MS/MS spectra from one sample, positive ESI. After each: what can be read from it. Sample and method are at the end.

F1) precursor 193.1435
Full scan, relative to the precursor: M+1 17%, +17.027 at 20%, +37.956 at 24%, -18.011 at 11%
s above 40% of base peak: [59.0495 [C3H7O+]]
w below 10%: [57.0338 [C3H5O+]]
ID: C9H21O4+; most likely C9H20O4 as [M+H]+. No structure assigned. Eluted at 4.6 min. CE 35.
Structure candidates for C9H20O4 [M+H]+, most likely first: 2-[2-(2-hydroxypropoxy)propoxy]propan-1-ol, CC(O)COC(C)COC(C)CO, p=0.30 | 3-[3-(3-hydroxypropoxy)propoxy]propan-1-ol, OCCCOCCCOCCCO, p=0.09 | CC(CO)OCCCOCCCO (in silico), p=0.03 | none of these, p=0.58

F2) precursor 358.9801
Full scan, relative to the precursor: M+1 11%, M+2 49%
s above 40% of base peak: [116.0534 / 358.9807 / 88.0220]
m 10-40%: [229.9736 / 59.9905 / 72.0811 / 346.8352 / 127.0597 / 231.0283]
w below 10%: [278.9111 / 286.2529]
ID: Probably not a sample metabolite as such: aluminium adduct ion, AlC15H8O7S+. Eluted at 4.6 min. CE 35.

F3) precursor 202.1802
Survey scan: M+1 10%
s above 40% of base peak: [102.0918 [C5H12NO+] / 202.1808 [precursor]]
m 10-40%: [62.0603 [C2H8NO+] / 84.0811 [C5H10N+] / 73.0619 / 58.0651 [C3H8N+] / 80.9594 / 110.0556 / 148.0386]
ID: [M+H]+ of C11H23NO2; best candidate, uncertain: 4-Hydroxy-1-(2-hydroxyethyl)-2,2,6,6-tetramethylpiperidine, CC1(C)CC(O)CC(C)(C)N1CCO. Eluted at 4.6 min. CE 35.
Structure candidates for C11H23NO2 [M+H]+, most likely first: 4-Hydroxy-1-(2-hydroxyethyl)-2,2,6,6-tetramethylpiperidine, CC1(C)CC(O)CC(C)(C)N1CCO, p=0.65 | 1-(2-hydroxyethyl)-2,2,5,6-tetramethylpiperidin-4-ol, CC1C(O)CC(C)(C)N(CCO)C1C, p=0.04 | none of these, p=0.31

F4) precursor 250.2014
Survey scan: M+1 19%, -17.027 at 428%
s above 40% of base peak: [57.0339 [C3H5O+]]
m 10-40%: [59.0496 [C3H7O+] / 157.1231 [C9H17O2+]]
w below 10%: [99.0809 [C6H11O+] / 115.0757 [C6H11O2+] / 112.0200 / 83.9797 / 212.0963]
ID: Tentative composition C12H28NO4+. Eluted at 4.6 min. CE 35.
Structure candidates for C12H24O4 [M+NH4]+, most likely first: C=CCOCC(C)OCC(C)OCC(C)O, p=0.31 | 2-[2-(2-prop-2-enoxypropoxy)propoxy]propan-1-ol, C=CCOC(C)COC(C)COC(C)CO, p=0.05 | none of these, p=0.64

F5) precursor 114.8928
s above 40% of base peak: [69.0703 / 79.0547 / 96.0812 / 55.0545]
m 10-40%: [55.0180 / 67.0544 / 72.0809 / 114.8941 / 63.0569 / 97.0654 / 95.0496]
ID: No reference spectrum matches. No confident formula. The spectrum may be mixed. Eluted at 4.6 min. CE 35.

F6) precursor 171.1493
s above 40% of base peak: [72.0448 [C3H6NO+] / 171.1497 [precursor] / 89.0713 [C3H9N2O+]]
m 10-40%: [83.0859 [C6H11+] / 55.0545 [C4H7+] / 112.8960]
ID: [M+H]+ of C9H18N2O; best candidate, uncertain: 3-Cyclohexyl-1,1-dimethylurea, CN(C)C(=O)NC1CCCCC1. Eluted at 4.6 min. CE 35.
Structure candidates for C9H18N2O [M+H]+, most likely first: 3-Cyclohexyl-1,1-dimethylurea, CN(C)C(=O)NC1CCCCC1, p=0.60 | N,N,4,4,6-pentamethyl-5,6-dihydro-1,3-oxazin-2-amine, CC1CC(C)(C)N=C(N(C)C)O1, p=0.05 | none of these, p=0.35

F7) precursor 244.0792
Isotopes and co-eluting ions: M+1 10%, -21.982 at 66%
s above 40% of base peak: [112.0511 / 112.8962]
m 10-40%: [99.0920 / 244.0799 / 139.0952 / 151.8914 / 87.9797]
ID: Ion formula C8H15NNaO6+; adduct and structure open. This ion alone may not settle the call. Eluted at 4.6 min. CE 35.

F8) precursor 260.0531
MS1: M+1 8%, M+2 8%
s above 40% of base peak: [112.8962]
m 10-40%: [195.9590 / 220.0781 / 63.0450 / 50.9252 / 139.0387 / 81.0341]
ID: Tentative composition C6H15NO8P+. A better scan would help confirm this. Some main peaks are unassigned, so the spectrum may be mixed. Eluted at 4.6 min. CE 35.

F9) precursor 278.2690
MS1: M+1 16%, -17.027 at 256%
s above 40% of base peak: [59.0495 [C3H7O+] / 103.0759 [C5H11O2+]]
m 10-40%: [57.0702 [C4H9+] / 71.0859 [C5H11+] / 85.1016 [C6H13+] / 121.0862 [C5H13O3+]]
w below 10%: [219.0574]
ID: Tentatively 1-[2-(2-methoxyethoxy)ethoxy]decane, CCCCCCCCCCOCCOCCOC or a related isomer (C15H32O3, [M+NH4]+). Eluted at 4.6 min. CE 35.
Structure candidates for C15H32O3 [M+NH4]+, most likely first: 1-[2-(2-methoxyethoxy)ethoxy]decane, CCCCCCCCCCOCCOCCOC, p=0.52 | 2-(1-decoxypropan-2-yloxy)ethanol, CCCCCCCCCCOCC(C)OCCO, p=0.04 | none of these, p=0.44

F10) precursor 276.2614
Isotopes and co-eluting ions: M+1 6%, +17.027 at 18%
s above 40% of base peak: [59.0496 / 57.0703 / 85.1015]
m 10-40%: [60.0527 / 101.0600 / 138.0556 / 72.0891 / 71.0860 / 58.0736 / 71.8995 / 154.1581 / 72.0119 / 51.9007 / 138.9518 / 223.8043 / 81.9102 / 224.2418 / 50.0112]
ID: C16H35O3+; most likely C16H34O3 as [M+H]+. No structure assigned. The selected precursor is its M+1 isotope peak. Eluted at 4.6 min. CE 35.

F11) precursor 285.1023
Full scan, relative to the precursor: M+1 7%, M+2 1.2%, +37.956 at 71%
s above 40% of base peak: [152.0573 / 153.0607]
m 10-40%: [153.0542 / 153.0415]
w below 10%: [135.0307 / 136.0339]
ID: C10H14N5O5+; most likely C10H13N5O5 as [M+H]+. No structure assigned. The selected precursor is its M+1 isotope peak. Eluted at 4.6 min. CE 35.

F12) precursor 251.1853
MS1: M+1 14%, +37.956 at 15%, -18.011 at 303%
s above 40% of base peak: [59.0495 [C3H7O+]]
m 10-40%: [57.0337 [C3H5O+]]
w below 10%: [117.0913 [C6H13O2+] / 239.8237 / 148.0262 / 220.1873]
ID: Tentatively Tetrapropylene glycol, CC(O)COC(C)COC(C)COC(C)CO or a related isomer (C12H26O5, [M+H]+). Eluted at 4.6 min. CE 35.
Structure candidates for C12H26O5 [M+H]+, most likely first: Tetrapropylene glycol, CC(O)COC(C)COC(C)COC(C)CO, p=0.38 | CC(O)COCC(C)OC(C)COCC(C)O, p=0.07 | 1-[2-[2-(2-hydroxypropoxy)propoxy]propoxy]propan-2-ol, CC(O)COCC(C)OCC(C)OCC(C)O, p=0.06 | 3-[3-[3-(3-hydroxypropoxy)propoxy]propoxy]propan-1-ol, OCCCOCCCOCCCOCCCO, p=0.04 | none of these, p=0.45

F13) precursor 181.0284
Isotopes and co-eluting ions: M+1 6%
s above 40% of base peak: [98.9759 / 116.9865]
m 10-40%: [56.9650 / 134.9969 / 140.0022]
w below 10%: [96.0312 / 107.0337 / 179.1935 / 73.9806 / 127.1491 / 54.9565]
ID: Likely inorganic or metal-containing ion. Eluted at 4.6 min. CE 35.

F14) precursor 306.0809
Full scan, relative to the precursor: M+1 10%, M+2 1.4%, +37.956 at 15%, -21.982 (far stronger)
s above 40% of base peak: [174.0393 [C5H5N5NaO+]]
m 10-40%: [306.0823 [precursor]]
ID: [M+Na]+ of C10H13N5O5; best candidate, uncertain: Guanosine, Nc1nc2c(ncn2C2OC(CO)C(O)C2O)c(=O)[nH]1. Eluted at 4.6 min. CE 35.
Structure candidates for C10H13N5O5 [M+Na]+, most likely first: Guanosine, Nc1nc2c(ncn2C2OC(CO)C(O)C2O)c(=O)[nH]1, p=0.61 | none of these, p=0.39

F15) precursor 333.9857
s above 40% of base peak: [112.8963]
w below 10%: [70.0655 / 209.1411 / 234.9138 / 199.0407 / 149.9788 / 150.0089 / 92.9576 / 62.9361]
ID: Likely inorganic or metal-containing ion. The spectrum may be mixed. Eluted at 4.6 min. CE 35.

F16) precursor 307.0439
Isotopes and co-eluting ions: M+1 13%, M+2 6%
s above 40% of base peak: [174.0393 [C4H6N4O4+•] / 175.0428]
m 10-40%: [307.0451 [precursor] / 175.0027 [C5H4KN4O+] / 149.0237 / 182.8212]
ID: [M+K]+ of C10H12N4O5; best candidate, uncertain: Inosine, O=c1nc[nH]c2c1ncn2C1OC(CO)C(O)C1O. This ion alone may not settle the call. Eluted at 4.6 min. CE 35.

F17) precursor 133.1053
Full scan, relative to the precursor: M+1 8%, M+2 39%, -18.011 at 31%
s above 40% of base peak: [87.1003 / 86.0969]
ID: Ion formula C6H14NO2+; adduct and structure open. The selected precursor is its M+1 isotope peak. Eluted at 4.6 min. CE 35.

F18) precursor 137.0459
s above 40% of base peak: [137.0464 [precursor]]
m 10-40%: [110.0353 [C4H4N3O+] / 119.0355 [C5H3N4+]]
w below 10%: [77.0391 / 61.9464 / 84.9700]
ID: Tentatively Allopurinol, Oc1ncnc2n[nH]cc12 or a related isomer (C5H4N4O, [M+H]+). The spectrum may be mixed. Eluted at 4.6 min. CE 35.
Structure candidates for C5H4N4O [M+H]+, most likely first: Allopurinol, Oc1ncnc2n[nH]cc12, p=0.49 | Hypoxanthine, Oc1ncnc2nc[nH]c12, p=0.15 | none of these, p=0.36

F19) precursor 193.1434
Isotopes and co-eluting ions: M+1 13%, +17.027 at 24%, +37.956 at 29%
s above 40% of base peak: [59.0495 [C3H7O+]]
m 10-40%: [152.0574 / 135.0304]
w below 10%: [153.0414 / 85.8716 / 90.9411]
ID: C9H21O4+; most likely C9H20O4 as [M+H]+. No structure assigned. Likely class: Organooxygen compounds. Eluted at 4.7 min. CE 35.
Structure candidates for C9H20O4 [M+H]+, most likely first: 2-[2-(2-hydroxypropoxy)propoxy]propan-1-ol, CC(O)COC(C)COC(C)CO, p=0.09 | 1-[2-(2-hydroxypropoxy)propoxy]propan-2-ol, CC(O)COCC(C)OCC(C)O, p=0.04 | none of these, p=0.87

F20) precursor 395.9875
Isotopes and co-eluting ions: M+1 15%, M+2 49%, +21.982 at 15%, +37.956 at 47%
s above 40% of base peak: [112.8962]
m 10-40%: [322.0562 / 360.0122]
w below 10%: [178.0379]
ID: Likely inorganic or metal-containing ion. A better scan would help confirm this. Eluted at 4.7 min. CE 35.

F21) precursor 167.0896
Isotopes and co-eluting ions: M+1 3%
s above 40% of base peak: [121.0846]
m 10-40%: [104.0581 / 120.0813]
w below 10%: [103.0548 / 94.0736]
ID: Ion formula C9H12NO2+; adduct and structure open. The selected precursor is its M+1 isotope peak. Eluted at 4.7 min. CE 35.

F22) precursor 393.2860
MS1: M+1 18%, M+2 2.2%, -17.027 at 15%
s above 40% of base peak: [376.2609 [C21H34N3O3+]]
w below 10%: [302.1875 / 57.0703 [C4H9+] / 209.1287 [C11H17N2O2+]]
ID: [M+NH4]+ of C21H33N3O3; best candidate, uncertain: CC(C)(C)C(=O)Nc1cc(NC(=O)C(C)(C)C)cc(NC(=O)C(C)(C)C)c1. Eluted at 4.7 min. CE 35.
Structure candidates for C21H33N3O3 [M+NH4]+, most likely first: CC(C)(C)C(=O)Nc1cc(NC(=O)C(C)(C)C)cc(NC(=O)C(C)(C)C)c1, p=0.66 | N-[3,5-bis(2-methylbutanoylamino)phenyl]-2-methylbutanamide, CCC(C)C(=O)Nc1cc(NC(=O)C(C)CC)cc(NC(=O)C(C)CC)c1, p=0.05 | none of these, p=0.29

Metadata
Sample origin: Vibrio cholerae
Mass spectrometer: Thermo Fusion Orbitrap
Study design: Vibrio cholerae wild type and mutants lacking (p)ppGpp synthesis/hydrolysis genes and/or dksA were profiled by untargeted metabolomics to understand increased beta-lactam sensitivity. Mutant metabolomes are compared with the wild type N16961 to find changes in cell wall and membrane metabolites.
Strain: N16961 background
Material: bacterial cells
Method: hilic pos
Run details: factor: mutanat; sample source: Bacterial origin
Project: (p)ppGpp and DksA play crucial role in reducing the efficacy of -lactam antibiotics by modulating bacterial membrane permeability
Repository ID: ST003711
